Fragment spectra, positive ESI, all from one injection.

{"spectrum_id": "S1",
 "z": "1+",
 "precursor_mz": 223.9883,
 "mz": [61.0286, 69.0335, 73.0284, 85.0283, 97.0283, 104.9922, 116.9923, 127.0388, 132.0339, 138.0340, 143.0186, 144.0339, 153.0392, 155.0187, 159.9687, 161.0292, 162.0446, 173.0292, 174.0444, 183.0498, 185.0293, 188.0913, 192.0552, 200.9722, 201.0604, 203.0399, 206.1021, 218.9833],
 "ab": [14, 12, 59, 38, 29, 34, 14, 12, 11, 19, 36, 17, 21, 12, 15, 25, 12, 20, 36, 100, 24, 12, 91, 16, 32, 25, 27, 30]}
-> Reads as inorganic or metal-containing ion. A better scan would help confirm this. Retention time: 14 s.

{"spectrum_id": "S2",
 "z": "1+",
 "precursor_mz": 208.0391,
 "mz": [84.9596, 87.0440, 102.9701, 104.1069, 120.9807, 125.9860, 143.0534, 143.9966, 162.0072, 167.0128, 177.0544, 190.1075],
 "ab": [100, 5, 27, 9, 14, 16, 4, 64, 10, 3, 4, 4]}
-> Likely calcium adduct ion: CaC7H10N3O2+. Retention time: 16 s.

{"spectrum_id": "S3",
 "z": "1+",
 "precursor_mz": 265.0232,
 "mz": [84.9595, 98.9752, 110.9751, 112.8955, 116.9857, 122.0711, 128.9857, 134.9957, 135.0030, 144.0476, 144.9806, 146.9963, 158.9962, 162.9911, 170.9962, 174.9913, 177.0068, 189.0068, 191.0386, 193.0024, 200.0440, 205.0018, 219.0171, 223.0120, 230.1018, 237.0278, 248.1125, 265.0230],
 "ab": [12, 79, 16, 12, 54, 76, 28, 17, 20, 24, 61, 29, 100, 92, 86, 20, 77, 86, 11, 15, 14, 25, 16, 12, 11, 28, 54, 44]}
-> Likely calcium adduct ion: CaC7H13O8+. Retention time: 17 s.

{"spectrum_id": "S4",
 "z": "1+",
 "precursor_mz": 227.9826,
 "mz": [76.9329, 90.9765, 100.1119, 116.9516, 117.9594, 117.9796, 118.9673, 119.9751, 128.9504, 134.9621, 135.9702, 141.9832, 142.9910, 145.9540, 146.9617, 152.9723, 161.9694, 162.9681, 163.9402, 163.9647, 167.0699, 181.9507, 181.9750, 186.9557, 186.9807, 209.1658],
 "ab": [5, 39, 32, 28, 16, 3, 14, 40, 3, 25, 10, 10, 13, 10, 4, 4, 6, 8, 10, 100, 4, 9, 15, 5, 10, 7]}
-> Reads as inorganic or metal-containing ion. Retention time: 14 s.

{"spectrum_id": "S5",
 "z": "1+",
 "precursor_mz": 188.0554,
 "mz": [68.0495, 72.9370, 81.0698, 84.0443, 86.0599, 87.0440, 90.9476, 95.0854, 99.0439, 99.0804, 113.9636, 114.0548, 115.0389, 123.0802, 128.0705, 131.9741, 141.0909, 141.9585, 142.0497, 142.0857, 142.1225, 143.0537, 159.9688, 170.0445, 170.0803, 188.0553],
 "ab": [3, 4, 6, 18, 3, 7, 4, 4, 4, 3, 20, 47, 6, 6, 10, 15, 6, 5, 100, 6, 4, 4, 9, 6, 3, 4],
 "label": ["", "", "C6H9+ (loss of CHNO5)", "C4H6NO+ (loss of C3H4O4)", "", "C4H7O2+ (loss of C3H3NO3)", "", "", "", "", "", "C5H8NO2+ (loss of C2H2O3)", "C5H7O3+ (loss of C2H3NO2)", "", "", "", "", "", "C6H8NO3+ (loss of CH2O2)", "", "", "", "", "C7H8NO4+ (loss of H2O)", "", "C7H10NO5+ (precursor)"]}
-> Composition C7H10NO5+; not identified further. Likely class: Carboxylic acids and derivatives. A better scan would help confirm this. Retention time: 22 s.
Structure candidates for C7H9NO5 [M+H]+, most likely first: Macpca, O=C(O)CC(=O)NC1(C(=O)O)CC1: 20%; other: 80%

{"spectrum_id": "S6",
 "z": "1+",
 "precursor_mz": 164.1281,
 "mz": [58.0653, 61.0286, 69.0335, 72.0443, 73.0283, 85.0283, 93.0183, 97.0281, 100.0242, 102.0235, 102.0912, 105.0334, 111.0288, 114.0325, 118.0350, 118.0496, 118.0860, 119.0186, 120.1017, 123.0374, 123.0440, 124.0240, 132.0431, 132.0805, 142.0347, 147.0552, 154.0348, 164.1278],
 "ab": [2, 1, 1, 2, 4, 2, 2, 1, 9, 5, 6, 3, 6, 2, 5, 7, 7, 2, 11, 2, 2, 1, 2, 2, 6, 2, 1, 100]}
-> Tentatively tris(2-hydroxyethyl)-methylazanium, C[N+](CCO)(CCO)CCO (C7H18NO3, [M]+). Retention time: 19 s.

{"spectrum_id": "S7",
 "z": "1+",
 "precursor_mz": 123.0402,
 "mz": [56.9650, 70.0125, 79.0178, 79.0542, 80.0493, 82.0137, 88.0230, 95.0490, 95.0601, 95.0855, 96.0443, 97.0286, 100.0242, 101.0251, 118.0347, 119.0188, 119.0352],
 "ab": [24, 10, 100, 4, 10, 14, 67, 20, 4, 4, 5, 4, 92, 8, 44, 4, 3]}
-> Likely magnesium adduct ion: MgC4H7N2O+. A better scan would help confirm this. Retention time: 16 s.

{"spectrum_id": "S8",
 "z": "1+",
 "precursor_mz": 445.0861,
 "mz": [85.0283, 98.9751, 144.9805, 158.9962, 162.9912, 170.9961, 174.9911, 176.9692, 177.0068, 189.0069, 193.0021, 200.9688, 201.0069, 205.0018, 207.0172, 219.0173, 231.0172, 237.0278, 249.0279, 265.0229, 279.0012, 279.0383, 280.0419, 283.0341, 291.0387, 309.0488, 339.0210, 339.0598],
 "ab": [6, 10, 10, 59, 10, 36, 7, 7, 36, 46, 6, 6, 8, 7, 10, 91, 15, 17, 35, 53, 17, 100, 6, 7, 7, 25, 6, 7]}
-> Losses from the precursor: C6H12O6 to 265.0229. Small ions: 85.0283 C4H5O2+. No confident formula. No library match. Retention time: 18 s.

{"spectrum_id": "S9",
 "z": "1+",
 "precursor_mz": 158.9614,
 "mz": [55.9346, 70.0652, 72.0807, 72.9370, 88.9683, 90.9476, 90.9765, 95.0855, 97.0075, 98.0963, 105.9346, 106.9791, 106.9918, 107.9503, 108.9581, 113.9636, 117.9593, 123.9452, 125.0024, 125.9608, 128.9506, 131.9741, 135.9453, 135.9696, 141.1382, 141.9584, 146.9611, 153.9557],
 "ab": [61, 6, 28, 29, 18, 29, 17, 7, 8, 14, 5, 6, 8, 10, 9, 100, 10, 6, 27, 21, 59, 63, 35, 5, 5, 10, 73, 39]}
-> Reads as inorganic or metal-containing ion. Retention time: 13 s.

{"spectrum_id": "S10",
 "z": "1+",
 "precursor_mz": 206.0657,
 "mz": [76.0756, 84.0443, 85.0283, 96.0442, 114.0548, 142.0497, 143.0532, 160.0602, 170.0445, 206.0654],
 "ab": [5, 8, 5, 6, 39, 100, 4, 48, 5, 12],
 "label": ["C3H10NO+ (loss of C4H2O5)", "C4H6NO+ (loss of C3H6O5)", "C4H5O2+ (loss of C3H7NO4)", "C5H6NO+ (loss of C2H6O5)", "C5H8NO2+ (loss of C2H4O4)", "C6H8NO3+ (loss of CH2O2 + H2O)", "", "C6H10NO4+ (loss of CH2O2)", "C7H8NO4+ (loss of 2 H2O)", "C7H12NO6+ (precursor)"]}
-> Tentatively 2-(carboxymethylamino)pentanedioic acid, O=C(O)CCC(NCC(=O)O)C(=O)O (C7H11NO6, [M+H]+). Likely class: Carboxylic acids and derivatives. Retention time: 19 s.
Structure candidates for C7H11NO6 [M+H]+, most likely first: 2-(carboxymethylamino)pentanedioic acid, O=C(O)CCC(NCC(=O)O)C(=O)O: 56%; other: 44%

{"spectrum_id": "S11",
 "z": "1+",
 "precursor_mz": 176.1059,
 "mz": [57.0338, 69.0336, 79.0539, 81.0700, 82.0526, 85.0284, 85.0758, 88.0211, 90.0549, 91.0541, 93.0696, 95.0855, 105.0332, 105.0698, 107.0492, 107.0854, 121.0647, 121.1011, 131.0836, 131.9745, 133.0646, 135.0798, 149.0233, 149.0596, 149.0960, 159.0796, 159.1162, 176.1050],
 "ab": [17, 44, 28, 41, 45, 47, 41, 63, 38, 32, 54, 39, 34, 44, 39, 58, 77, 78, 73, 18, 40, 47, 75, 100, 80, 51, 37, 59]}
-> Losses from the precursor: NH3 to 159.0796, HCN to 149.0960, CH3NO to 131.0836. Small ions: 149.0960 C10H13O+, 135.0798 C9H11O+, 121.1011 C9H13+, 121.0647 C8H9O+, 107.0854 C8H11+, 107.0492 C7H7O+, 105.0698 C8H9+, 95.0855 C7H11+, 93.0696 C7H9+, 91.0541 C7H7+, 81.0700 C6H9+, 79.0539 C6H7+, 69.0336 C4H5O+, 57.0338 C3H5O+. No confident formula. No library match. Retention time: 11 s.

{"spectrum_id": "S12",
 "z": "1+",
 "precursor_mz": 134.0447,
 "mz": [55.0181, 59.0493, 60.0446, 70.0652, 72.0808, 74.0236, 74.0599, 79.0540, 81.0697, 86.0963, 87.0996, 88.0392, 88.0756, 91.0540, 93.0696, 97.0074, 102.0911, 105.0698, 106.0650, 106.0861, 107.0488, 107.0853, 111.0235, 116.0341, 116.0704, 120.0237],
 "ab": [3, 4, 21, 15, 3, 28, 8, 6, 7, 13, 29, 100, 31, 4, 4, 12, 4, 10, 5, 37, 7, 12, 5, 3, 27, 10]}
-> Composition C4H8NO4+; not identified further. A better scan would help confirm this. Retention time: 23 s.

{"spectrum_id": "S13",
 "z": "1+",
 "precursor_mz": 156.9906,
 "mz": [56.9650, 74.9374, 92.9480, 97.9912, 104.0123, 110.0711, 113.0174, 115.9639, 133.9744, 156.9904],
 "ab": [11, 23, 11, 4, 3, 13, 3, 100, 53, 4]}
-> Reads as inorganic or metal-containing ion. Retention time: 15 s.

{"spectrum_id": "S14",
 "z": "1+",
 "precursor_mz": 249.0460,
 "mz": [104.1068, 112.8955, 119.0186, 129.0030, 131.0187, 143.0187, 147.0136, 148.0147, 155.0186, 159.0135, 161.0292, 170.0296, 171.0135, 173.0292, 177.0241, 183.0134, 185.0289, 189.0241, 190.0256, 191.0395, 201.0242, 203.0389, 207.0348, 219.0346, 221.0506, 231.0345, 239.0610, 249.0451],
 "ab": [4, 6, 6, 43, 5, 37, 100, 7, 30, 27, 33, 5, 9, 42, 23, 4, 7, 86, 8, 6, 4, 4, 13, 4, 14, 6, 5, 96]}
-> Losses from the precursor: CO to 221.0506, C2H2O to 207.0348, C2H4O2 to 189.0241. No confident formula. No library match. Retention time: 17 s.

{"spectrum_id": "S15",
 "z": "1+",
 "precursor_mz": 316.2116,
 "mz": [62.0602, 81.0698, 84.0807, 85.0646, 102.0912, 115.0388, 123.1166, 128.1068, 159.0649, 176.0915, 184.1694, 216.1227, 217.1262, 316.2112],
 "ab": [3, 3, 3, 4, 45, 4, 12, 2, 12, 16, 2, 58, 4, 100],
 "label": ["C2H8NO+", "C6H9+", "C5H10N+", "C5H9O+", "C5H12NO+", "C5H7O3+", "C9H15+ (loss of C7H15NO5)", "", "C7H11O4+ (loss of C9H19NO)", "C7H14NO4+ (loss of C9H16O)", "", "C10H18NO4+ (loss of C6H12O)", "", "C16H30NO5+ (precursor)"]}
-> Tentatively COC(=O)CCC(=O)OCCN1C(C)(C)CC(O)CC1(C)C (C16H29NO5, [M+H]+). Retention time: 17 s.
Structure candidates for C16H29NO5 [M+H]+, most likely first: COC(=O)CCC(=O)OCCN1C(C)(C)CC(O)CC1(C)C: 64%; C=C(CC(=O)OC)OOCCN1C(C)(C)CC(O)CC1(C)C: 6%; COC(=O)CCC(=O)OCCN1C(C)(C)CCC(O)C1(C)C: 3%; other: 27%

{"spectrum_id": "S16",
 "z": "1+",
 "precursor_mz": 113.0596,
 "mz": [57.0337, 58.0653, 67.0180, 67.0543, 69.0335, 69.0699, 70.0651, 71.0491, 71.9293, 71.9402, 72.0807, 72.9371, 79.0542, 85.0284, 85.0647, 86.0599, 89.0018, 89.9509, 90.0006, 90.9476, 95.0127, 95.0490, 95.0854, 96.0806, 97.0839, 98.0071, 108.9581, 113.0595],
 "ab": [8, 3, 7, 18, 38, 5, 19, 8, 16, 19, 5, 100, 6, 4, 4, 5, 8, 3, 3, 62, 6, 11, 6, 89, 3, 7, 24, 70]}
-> Losses from the precursor: H2O to 95.0490, CH2O2 to 67.0543. Small ions: 95.0490 C6H7O+, 79.0542 C6H7+, 71.0491 C4H7O+, 69.0335 C4H5O+, 67.0543 C5H7+, 67.0180 C4H3O+, 57.0337 C3H5O+. No confident formula. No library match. Retention time: 13 s.

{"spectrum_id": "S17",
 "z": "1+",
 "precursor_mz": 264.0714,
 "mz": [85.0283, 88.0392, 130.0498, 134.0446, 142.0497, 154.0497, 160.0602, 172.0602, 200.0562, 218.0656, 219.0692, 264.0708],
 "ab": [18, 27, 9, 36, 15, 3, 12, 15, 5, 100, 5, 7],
 "label": ["C4H5O2+ (loss of C5H9NO6)", "C3H6NO2+ (loss of C6H8O6)", "C5H8NO3+ (loss of C4H6O5)", "C4H8NO4+ (loss of C5H6O4)", "C6H8NO3+ (loss of C3H6O5)", "", "C6H10NO4+ (loss of C3H4O4)", "C7H10NO4+ (loss of C2H4O4)", "", "C8H12NO6+ (loss of CH2O2)", "", "C9H14NO8+ (precursor)"]}
-> Tentatively 2-[bis(carboxymethyl)amino]pentanedioic acid, O=C(O)CCC(C(=O)O)N(CC(=O)O)CC(=O)O (C9H13NO8, [M+H]+). Likely class: Carboxylic acids and derivatives. Retention time: 22 s.
Structure candidates for C9H13NO8 [M+H]+, most likely first: 2-[bis(carboxymethyl)amino]pentanedioic acid, O=C(O)CCC(C(=O)O)N(CC(=O)O)CC(=O)O: 53%; 2-[bis(formyloxymethyl)amino]pentanedioic acid, O=COCN(COC=O)C(CCC(=O)O)C(=O)O: 5%; other: 42%

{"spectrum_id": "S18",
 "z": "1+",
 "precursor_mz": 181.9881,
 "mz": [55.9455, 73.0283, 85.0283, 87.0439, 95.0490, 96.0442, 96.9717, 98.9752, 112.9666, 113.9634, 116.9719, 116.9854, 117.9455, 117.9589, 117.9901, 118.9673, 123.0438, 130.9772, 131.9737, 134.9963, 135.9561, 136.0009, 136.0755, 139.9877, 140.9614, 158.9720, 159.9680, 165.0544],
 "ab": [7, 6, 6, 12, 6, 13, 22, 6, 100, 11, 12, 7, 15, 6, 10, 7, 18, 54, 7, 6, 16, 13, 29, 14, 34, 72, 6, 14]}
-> Reads as inorganic or metal-containing ion. A better scan would help confirm this. Retention time: 15 s.

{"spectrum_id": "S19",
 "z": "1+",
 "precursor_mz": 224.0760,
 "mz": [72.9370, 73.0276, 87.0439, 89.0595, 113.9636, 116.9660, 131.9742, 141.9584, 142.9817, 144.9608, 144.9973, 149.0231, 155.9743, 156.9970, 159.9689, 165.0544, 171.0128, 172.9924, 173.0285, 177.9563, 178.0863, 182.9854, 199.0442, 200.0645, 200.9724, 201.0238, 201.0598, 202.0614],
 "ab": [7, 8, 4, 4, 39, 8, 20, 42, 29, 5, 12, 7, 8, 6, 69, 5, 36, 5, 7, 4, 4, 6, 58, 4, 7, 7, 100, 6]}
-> Best ion formula, uncertain: C7H14NO7+. Another ion of the same compound would help confirm this. Much of the strong signal is not assigned to this ion. Retention time: 23 s.

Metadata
Source given for the study: built environment
Acquired on: Q Exactive
Run details: setting: office building; material: metal surface swab; extract: 50% ethanol; surface location: keypad; method: C18 positive ESI Q Exactive Plus
Project: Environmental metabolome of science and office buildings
